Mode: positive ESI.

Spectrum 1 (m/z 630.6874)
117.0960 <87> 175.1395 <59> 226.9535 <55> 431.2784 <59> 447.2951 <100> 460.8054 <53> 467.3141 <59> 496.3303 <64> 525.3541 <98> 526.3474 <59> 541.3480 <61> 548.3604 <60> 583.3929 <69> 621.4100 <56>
Likely inorganic or metal-containing ion. A better scan would help confirm this. tR 11.6 min.

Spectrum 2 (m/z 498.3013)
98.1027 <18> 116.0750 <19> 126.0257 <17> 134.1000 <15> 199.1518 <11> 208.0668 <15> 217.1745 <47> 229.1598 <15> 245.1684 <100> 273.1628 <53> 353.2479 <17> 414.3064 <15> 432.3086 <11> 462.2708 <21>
Formula candidates: C25H44N3O5S+ 0.11. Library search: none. tR 4.7 min.

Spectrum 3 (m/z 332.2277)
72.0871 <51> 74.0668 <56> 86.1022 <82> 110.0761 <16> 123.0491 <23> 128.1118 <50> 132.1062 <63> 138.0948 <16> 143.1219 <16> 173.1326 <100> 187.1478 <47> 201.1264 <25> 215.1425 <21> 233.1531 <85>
Formula: undetermined. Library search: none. tR 3.2 min.

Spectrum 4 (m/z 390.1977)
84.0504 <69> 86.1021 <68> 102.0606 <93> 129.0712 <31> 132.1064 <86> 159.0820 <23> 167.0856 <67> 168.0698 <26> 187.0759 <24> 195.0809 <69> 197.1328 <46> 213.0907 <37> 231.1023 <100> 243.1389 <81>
By mass alone: 129.0712 C10H9+. Formula: undetermined. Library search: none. tR 2.8 min.

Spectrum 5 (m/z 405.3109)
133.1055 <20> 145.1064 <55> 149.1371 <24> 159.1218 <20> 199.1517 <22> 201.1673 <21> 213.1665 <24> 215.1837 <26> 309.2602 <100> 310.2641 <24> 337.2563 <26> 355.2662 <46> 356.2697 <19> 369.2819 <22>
Tentative composition C27H42NaO+. This ion alone may not settle the call. Some main peaks are unassigned, so the spectrum may be mixed. tR 6.8 min.

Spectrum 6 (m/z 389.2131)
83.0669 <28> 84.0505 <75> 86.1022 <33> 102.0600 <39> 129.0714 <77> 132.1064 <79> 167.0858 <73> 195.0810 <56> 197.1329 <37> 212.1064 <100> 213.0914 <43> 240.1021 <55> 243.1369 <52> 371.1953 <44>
By mass alone: 129.0714 C10H9+. Formula: undetermined. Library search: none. tR 2.6 min.

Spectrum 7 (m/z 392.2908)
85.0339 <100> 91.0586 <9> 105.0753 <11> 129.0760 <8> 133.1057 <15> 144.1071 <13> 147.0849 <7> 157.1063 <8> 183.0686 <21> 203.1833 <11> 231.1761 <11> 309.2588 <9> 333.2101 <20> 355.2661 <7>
Tentative composition C24H39O4+. The selected precursor is its M+1 isotope peak. tR 6.1 min.

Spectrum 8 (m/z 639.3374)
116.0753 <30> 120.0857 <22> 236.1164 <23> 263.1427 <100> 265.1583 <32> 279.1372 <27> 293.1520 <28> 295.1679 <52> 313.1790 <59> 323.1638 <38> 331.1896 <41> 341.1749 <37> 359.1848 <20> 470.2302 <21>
Formula candidates: C36H46F3N4OS+ 0.09. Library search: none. tR 3.7 min.

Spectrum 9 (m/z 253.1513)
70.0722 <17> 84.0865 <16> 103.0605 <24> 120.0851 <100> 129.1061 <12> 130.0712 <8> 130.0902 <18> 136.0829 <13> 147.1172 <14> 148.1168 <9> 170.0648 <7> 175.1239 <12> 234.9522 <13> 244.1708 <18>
Tentative composition C11H22N2NaO3+. This ion alone may not settle the call. Some main peaks are unassigned, so the spectrum may be mixed. tR 2.4 min.

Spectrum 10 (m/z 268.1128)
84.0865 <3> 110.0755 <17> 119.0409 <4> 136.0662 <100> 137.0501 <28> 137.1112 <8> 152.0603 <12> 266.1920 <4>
Formula candidates: C12H18N3O2S+ 0.17. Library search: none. tR 0.6 min.

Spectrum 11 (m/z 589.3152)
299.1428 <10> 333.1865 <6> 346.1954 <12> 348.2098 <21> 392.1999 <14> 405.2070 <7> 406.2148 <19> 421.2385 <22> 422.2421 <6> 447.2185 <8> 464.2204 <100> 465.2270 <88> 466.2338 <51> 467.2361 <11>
Formula candidates: C31H45N2O9+ 0.18. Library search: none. tR 4.9 min.

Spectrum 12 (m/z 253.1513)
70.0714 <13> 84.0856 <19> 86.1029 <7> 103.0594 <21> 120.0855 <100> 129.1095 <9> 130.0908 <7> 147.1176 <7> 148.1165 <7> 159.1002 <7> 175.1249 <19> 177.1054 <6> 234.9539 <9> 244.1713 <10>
The ion is C11H22N2NaO3+. This ion alone may not settle the call. tR 2.4 min.

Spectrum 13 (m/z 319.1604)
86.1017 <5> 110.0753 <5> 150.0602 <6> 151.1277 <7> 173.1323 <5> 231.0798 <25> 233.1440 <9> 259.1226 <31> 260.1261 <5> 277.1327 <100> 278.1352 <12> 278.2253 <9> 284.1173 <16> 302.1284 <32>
Likely metal adduct ion. tR 3.0 min.

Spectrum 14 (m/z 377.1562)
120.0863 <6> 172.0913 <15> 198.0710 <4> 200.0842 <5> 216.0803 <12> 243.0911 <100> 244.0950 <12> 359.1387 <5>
Formula candidates: C19H25N2O4S+ 0.10. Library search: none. tR 3.3 min.

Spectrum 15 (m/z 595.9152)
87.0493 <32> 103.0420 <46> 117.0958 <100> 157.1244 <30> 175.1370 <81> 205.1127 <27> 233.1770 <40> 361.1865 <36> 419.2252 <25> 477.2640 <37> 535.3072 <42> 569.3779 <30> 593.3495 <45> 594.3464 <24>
By mass alone: 157.1244 C9H17O2+. Formula: undetermined. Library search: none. tR 7.6 min.

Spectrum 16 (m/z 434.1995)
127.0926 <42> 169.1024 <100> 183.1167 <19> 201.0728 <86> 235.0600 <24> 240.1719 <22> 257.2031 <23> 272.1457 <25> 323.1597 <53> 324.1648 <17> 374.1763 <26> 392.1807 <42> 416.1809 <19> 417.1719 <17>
Neutral losses: NH3 to 417.1719, C2H4O2 to 374.1763, C6H10O5 to 272.1457. By mass alone: 169.1024 C13H13+. Formula: undetermined. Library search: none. tR 1.2 min.

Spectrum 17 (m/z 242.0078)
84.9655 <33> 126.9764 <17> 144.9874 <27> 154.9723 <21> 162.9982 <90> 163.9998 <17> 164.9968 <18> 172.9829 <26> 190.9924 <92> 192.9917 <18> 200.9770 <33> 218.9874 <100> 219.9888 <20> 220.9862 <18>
Likely inorganic or metal-containing ion. tR 0.3 min.

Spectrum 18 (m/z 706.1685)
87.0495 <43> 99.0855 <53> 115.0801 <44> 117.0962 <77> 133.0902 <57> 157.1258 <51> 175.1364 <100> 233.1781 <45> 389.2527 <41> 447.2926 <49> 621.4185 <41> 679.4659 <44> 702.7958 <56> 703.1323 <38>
Formula candidates: C33H38BrFNO10+ 1.00. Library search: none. tR 9.7 min.

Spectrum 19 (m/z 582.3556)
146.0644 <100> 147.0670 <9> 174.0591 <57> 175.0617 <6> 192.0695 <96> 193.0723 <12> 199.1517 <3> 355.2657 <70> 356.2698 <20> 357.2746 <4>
Tentative composition C30H50N3O6S+. The selected precursor is its M+2 isotope peak. tR 6.3 min.

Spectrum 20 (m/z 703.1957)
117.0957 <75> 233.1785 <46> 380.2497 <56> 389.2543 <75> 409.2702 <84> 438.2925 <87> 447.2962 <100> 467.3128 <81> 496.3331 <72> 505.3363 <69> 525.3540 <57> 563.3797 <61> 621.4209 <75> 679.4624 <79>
Formula: undetermined. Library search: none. tR 11.4 min.

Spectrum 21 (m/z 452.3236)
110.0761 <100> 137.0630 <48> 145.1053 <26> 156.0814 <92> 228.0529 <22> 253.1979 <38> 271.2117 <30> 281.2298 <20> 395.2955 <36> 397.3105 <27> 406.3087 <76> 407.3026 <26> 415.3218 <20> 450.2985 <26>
Neutral losses: CH3NO to 407.3026. Formula: undetermined. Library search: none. tR 4.6 min.

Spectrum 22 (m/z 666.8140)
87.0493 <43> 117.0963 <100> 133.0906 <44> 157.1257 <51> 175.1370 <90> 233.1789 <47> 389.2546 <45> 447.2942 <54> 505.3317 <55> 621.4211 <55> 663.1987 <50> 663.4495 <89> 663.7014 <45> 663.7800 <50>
Likely inorganic or metal-containing ion. A better scan would help confirm this. tR 10.0 min.

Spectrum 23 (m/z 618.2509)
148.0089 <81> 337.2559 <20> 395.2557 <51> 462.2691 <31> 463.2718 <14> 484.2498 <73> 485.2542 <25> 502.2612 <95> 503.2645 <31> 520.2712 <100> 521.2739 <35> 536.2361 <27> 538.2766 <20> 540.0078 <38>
Tentative composition C26H46NNaO10PS+. tR 4.3 min.

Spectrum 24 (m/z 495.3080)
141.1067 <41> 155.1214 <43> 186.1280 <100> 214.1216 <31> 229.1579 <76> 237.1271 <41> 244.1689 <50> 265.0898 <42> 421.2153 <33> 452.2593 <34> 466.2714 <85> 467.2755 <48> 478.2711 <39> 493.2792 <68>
Neutral losses: C2H4 to 467.2755. Formula candidates: C26H43N2O7+ 0.11. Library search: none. tR 3.5 min.

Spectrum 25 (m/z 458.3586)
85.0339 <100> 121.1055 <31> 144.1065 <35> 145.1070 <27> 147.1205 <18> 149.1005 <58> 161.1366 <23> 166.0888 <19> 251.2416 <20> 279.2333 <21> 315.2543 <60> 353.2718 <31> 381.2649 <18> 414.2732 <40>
Formula: undetermined. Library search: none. tR 5.9 min.

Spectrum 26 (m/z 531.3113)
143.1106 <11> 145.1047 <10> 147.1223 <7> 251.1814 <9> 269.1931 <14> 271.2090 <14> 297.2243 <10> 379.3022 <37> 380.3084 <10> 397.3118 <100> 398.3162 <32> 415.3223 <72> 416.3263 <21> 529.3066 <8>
Tentative composition C27H48O8P+. A better scan would help confirm this. Some main peaks are unassigned, so the spectrum may be mixed. tR 4.8 min.

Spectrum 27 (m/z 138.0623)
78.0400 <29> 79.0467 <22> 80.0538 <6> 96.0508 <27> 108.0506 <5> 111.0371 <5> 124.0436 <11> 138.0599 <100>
Neutral losses: CH2O to 108.0506, C2H2O to 96.0508, C2H4O2 to 78.0400. Formula: undetermined. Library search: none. tR 2.6 min.

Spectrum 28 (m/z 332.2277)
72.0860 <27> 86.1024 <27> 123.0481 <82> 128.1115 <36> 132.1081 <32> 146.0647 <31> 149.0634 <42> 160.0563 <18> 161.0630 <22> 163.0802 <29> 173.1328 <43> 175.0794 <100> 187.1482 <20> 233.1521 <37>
Formula candidates: C17H34NO3S+ 0.42. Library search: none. tR 3.2 min.

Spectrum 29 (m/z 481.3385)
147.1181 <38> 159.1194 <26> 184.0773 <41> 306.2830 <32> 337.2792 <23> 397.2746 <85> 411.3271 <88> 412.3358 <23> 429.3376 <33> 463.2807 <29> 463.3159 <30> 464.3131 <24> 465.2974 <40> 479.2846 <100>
Neutral losses: NH3 to 464.3131. By mass alone: 147.1181 C11H15+. Formula: undetermined. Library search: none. tR 6.5 min.

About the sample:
Organism or sample type: Mus musculus
MS platform: impact
Sample metadata: treatment: Trypanosoma cruzi infection (CL+Luc); method: LC-MS C18 positive ESI, maXis Impact; health: Chagas disease (infected); infection phase: post; time: day 7 post-infection; material: feces; latitude and longitude as deposited: 32.84 N, 117.26 W; extract: 50% methanol
Accession: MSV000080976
